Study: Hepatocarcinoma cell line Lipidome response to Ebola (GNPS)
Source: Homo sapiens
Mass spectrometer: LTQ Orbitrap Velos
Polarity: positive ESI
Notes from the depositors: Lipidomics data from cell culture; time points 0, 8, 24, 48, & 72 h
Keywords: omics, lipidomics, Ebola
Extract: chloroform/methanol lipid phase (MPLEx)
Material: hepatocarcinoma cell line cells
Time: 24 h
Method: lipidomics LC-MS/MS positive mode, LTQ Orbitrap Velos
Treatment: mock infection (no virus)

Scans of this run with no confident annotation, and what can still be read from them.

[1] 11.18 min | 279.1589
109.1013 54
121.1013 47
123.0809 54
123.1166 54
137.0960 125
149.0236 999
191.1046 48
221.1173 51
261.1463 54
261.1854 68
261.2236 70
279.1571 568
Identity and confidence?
C16H23O4+; most likely C16H22O4 as [M+H]+. No structure assigned. Class: Benzene and substituted derivatives.
Candidates for C16H22O4 [M+H]+, with the chance of each: Dibutyl phthalate, CCCCOC(=O)c1ccccc1C(=O)OCCCC (0.20); Octyl hydrogen phthalate, CCCCCCCCOC(=O)c1ccccc1C(=O)O (0.04); Diisobutyl phthalate, CC(C)COC(=O)c1ccccc1C(=O)OCC(C)C (0.04); none of these (0.72)
Peak assignments: 109.1013 C8H13+; 121.1013 C9H13+; 123.0809 C8H11O+; 123.1166 C9H15+; 137.0960 C9H13O+; 149.0236 C8H5O3+; 221.1173 C13H17O3+ (loss of C3H6O); 279.1571 precursor

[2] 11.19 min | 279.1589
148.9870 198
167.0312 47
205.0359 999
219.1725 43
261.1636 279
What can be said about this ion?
The ion is C16H23O4+. This scan alone may not settle the call. Some main peaks are unassigned, so the spectrum may be mixed.

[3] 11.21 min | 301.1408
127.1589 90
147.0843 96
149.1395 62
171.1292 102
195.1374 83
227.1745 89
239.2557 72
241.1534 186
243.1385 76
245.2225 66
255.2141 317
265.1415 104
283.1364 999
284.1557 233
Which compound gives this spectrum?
The ion is C16H22NaO4+. This ion alone may not settle the call. Some main peaks are unassigned, so the spectrum may be mixed.

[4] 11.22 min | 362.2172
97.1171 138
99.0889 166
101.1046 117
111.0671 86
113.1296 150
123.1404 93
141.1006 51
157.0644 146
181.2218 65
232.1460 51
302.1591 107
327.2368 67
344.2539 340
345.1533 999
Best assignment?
The ion is C17H32NO7+. This scan alone may not settle the call. Some main peaks are unassigned, so the spectrum may be mixed.

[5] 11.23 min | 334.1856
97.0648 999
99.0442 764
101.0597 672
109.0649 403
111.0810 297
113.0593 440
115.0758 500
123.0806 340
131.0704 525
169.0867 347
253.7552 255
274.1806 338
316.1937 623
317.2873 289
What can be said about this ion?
Best ion formula, uncertain: C15H28NO7+. This scan alone may not settle the call.
Peak assignments: 97.0648 C6H9O+; 99.0442 C5H7O2+; 101.0597 C5H9O2+; 109.0649 C7H9O+; 111.0810 C7H11O+; 113.0593 C6H9O2+; 115.0758 C6H11O2+; 123.0806 C8H11O+; 131.0704 C6H11O3+; 169.0867 C9H13O3+

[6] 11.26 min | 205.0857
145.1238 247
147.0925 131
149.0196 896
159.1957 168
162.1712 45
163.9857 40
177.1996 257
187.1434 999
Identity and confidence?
The ion is C12H13O3+. This scan alone may not settle the call. Some main peaks are unassigned, so the spectrum may be mixed.

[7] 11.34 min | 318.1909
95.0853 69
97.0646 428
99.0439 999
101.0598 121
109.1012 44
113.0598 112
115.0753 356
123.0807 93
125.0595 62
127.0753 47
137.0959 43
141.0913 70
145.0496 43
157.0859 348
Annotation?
C15H28NO6+; most likely C15H24O6 as [M+NH4]+. No structure assigned.
Candidates for C15H24O6 [M+NH4]+, with the chance of each: CC=COC1C(C2COC(C)(C)O2)OC2OC(C)(C)OC21 (0.11); none of these (0.89)
Peak assignments: 95.0853 C7H11+; 97.0646 C6H9O+; 99.0439 C5H7O2+; 101.0598 C5H9O2+; 109.1012 C8H13+; 113.0598 C6H9O2+; 115.0753 C6H11O2+; 123.0807 C8H11O+; 125.0595 C7H9O2+; 127.0753 C7H11O2+; 137.0959 C9H13O+; 141.0913 C8H13O2+; 145.0496 C6H9O4+; 157.0859 C8H13O3+

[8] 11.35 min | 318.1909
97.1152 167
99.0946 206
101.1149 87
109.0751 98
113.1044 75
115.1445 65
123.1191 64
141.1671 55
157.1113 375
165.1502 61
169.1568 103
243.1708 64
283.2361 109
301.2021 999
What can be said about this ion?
The ion is C15H28NO6+. This scan alone may not settle the call. Some main peaks are unassigned, so the spectrum may be mixed.

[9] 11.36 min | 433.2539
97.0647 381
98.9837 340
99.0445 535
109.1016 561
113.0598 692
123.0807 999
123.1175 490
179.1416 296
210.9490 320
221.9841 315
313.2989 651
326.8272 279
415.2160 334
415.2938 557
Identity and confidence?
Fragments with one fitting formula: 123.1175 C9H15+, 123.0807 C8H11O+, 113.0598 C6H9O2+, 109.1016 C8H13+, 99.0445 C5H7O2+, 97.0647 C6H9O+.

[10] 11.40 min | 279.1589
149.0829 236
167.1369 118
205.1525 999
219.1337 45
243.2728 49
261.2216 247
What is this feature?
Best ion formula, uncertain: C16H23O4+. This scan alone may not settle the call. Some main peaks are unassigned, so the spectrum may be mixed.

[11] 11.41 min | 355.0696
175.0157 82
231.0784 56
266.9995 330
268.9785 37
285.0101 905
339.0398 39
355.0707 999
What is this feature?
Reads as siloxane background ion.

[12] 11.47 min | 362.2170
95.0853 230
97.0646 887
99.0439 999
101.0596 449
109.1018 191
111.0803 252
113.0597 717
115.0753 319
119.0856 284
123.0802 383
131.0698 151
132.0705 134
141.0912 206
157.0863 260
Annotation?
Best ion formula, uncertain: C17H32NO7+.
Peak assignments: 95.0853 C7H11+; 97.0646 C6H9O+; 99.0439 C5H7O2+; 101.0596 C5H9O2+; 109.1018 C8H13+; 111.0803 C7H11O+; 113.0597 C6H9O2+; 115.0753 C6H11O2+; 119.0856 C9H11+; 123.0802 C8H11O+; 131.0698 C6H11O3+; 141.0912 C8H13O2+; 157.0863 C8H13O3+

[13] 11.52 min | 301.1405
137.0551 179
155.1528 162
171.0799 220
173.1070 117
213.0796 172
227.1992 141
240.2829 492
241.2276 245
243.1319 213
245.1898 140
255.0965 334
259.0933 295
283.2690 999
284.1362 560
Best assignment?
The ion is C16H22NaO4+. This ion alone may not settle the call. Some main peaks are unassigned, so the spectrum may be mixed.

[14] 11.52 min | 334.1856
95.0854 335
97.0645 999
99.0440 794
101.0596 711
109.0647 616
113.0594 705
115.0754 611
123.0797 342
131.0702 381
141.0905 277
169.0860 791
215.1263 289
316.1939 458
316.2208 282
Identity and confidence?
Formula candidates: C15H28NO7+ 0.62. Under C15H28NO7+: assigned ions: 169.0860 C9H13O3+, 141.0905 C8H13O2+, 131.0702 C6H11O3+, 123.0797 C8H11O+, 115.0754 C6H11O2+, 113.0594 C6H9O2+, 109.0647 C7H9O+, 101.0596 C5H9O2+, 99.0440 C5H7O2+, 97.0645 C6H9O+, 95.0854 C7H11+.

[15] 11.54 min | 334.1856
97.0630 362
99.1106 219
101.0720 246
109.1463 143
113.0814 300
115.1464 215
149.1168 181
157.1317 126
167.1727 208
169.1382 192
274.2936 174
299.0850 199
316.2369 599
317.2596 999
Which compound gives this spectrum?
Best ion formula, uncertain: C15H28NO7+. This scan alone may not settle the call. Some main peaks are unassigned, so the spectrum may be mixed.

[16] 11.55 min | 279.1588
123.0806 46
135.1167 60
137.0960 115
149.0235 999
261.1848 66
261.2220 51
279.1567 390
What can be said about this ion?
C16H23O4+; most likely C16H22O4 as [M+H]+. No structure assigned. Class: Benzene and substituted derivatives.
Candidates for C16H22O4 [M+H]+, with the chance of each: Dibutyl phthalate, CCCCOC(=O)c1ccccc1C(=O)OCCCC (0.30); Diisobutyl phthalate, CC(C)COC(=O)c1ccccc1C(=O)OCC(C)C (0.07); MEHP, CCCCC(CC)COC(=O)c1ccccc1C(=O)O (0.05); none of these (0.58)
Peak assignments: 123.0806 C8H11O+; 135.1167 C10H15+; 137.0960 C9H13O+; 149.0235 C8H5O3+; 279.1567 precursor

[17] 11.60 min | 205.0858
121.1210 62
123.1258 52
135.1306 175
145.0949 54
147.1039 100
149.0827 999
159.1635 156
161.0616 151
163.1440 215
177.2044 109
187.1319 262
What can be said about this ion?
Best ion formula, uncertain: C12H13O3+. This scan alone may not settle the call. Some main peaks are unassigned, so the spectrum may be mixed.

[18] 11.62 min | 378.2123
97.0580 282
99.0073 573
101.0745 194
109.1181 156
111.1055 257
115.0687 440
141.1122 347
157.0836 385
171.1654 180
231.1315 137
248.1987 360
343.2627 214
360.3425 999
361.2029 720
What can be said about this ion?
Fragments with one fitting formula: 99.0073 C4H3O3+.

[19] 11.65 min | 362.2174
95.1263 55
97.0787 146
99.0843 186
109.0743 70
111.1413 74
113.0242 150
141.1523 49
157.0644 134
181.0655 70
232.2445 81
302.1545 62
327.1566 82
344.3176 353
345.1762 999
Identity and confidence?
The ion is C17H32NO7+. This scan alone may not settle the call.

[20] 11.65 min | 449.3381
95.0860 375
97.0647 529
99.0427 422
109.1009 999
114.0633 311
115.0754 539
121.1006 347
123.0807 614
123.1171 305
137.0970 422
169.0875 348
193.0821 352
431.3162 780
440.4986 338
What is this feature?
Best ion formula, uncertain: C26H45N2O4+. This scan alone may not settle the call.
Peak assignments: 95.0860 C7H11+; 97.0647 C6H9O+; 109.1009 C8H13+; 115.0754 C6H11O2+; 121.1006 C9H13+; 123.0807 C8H11O+; 123.1171 C9H15+; 137.0970 C9H13O+

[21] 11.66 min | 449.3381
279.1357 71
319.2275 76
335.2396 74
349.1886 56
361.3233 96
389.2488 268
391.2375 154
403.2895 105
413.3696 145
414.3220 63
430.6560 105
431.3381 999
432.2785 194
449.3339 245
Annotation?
Best ion formula, uncertain: C26H45N2O4+. This scan alone may not settle the call. Some main peaks are unassigned, so the spectrum may be mixed.

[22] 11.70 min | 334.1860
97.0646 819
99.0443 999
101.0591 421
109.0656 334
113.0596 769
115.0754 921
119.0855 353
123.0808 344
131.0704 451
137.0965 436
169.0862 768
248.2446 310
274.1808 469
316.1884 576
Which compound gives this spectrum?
The ion is C15H28NO7+. This scan alone may not settle the call.
Peak assignments: 97.0646 C6H9O+; 99.0443 C5H7O2+; 101.0591 C5H9O2+; 109.0656 C7H9O+; 113.0596 C6H9O2+; 115.0754 C6H11O2+; 119.0855 C9H11+; 123.0808 C8H11O+; 131.0704 C6H11O3+; 137.0965 C9H13O+; 169.0862 C9H13O3+

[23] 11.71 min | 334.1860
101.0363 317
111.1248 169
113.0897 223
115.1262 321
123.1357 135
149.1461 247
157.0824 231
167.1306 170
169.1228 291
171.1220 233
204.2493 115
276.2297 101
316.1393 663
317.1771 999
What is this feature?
The ion is C15H28NO7+. This scan alone may not settle the call. Some main peaks are unassigned, so the spectrum may be mixed.

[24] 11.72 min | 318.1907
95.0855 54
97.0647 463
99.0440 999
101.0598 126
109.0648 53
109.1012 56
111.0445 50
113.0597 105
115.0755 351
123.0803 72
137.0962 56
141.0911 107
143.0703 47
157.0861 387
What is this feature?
C15H28NO6+; most likely C15H24O6 as [M+NH4]+. No structure assigned.
Candidates for C15H24O6 [M+NH4]+, with the chance of each: CC=COC1C(C2COC(C)(C)O2)OC2OC(C)(C)OC21 (0.11); none of these (0.89)
Peak assignments: 95.0855 C7H11+; 97.0647 C6H9O+; 99.0440 C5H7O2+; 101.0598 C5H9O2+; 109.0648 C7H9O+; 109.1012 C8H13+; 111.0445 C6H7O2+; 113.0597 C6H9O2+; 115.0755 C6H11O2+; 123.0803 C8H11O+; 137.0962 C9H13O+; 141.0911 C8H13O2+; 143.0703 C7H11O3+; 157.0861 C8H13O3+

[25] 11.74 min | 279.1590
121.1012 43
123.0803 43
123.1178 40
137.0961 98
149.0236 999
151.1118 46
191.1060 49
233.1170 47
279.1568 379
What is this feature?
C16H23O4+; most likely C16H22O4 as [M+H]+. No structure assigned. Class: Benzene and substituted derivatives.
Candidates for C16H22O4 [M+H]+, with the chance of each: Dibutyl phthalate, CCCCOC(=O)c1ccccc1C(=O)OCCCC (0.30); Diisobutyl phthalate, CC(C)COC(=O)c1ccccc1C(=O)OCC(C)C (0.09); Octyl hydrogen phthalate, CCCCCCCCOC(=O)c1ccccc1C(=O)O (0.05); MEHP, CCCCC(CC)COC(=O)c1ccccc1C(=O)O (0.04); none of these (0.52)
Peak assignments: 121.1012 C9H13+; 123.0803 C8H11O+; 123.1178 C9H15+; 137.0961 C9H13O+; 149.0236 C8H5O3+; 151.1118 C10H15O+; 191.1060 C12H15O2+ (loss of C4H8O2); 233.1170 C14H17O3+ (loss of C2H6O); 279.1568 precursor

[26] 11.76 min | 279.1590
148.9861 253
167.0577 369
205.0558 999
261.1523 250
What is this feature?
The ion is C16H23O4+. This scan alone may not settle the call. Some main peaks are unassigned, so the spectrum may be mixed.

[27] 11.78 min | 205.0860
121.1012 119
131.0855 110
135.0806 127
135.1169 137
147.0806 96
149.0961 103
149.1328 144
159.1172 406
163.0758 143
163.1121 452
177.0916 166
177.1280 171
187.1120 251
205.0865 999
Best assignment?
Best ion formula, uncertain: C12H13O3+. This scan alone may not settle the call.

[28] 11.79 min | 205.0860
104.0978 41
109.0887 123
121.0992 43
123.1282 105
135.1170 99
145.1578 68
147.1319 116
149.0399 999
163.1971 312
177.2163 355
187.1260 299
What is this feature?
Best ion formula, uncertain: C12H13O3+. This scan alone may not settle the call. Some main peaks are unassigned, so the spectrum may be mixed.

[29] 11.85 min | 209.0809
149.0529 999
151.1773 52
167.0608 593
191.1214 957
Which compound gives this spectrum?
The ion is C11H13O4+. This scan alone may not settle the call. Some main peaks are unassigned, so the spectrum may be mixed.
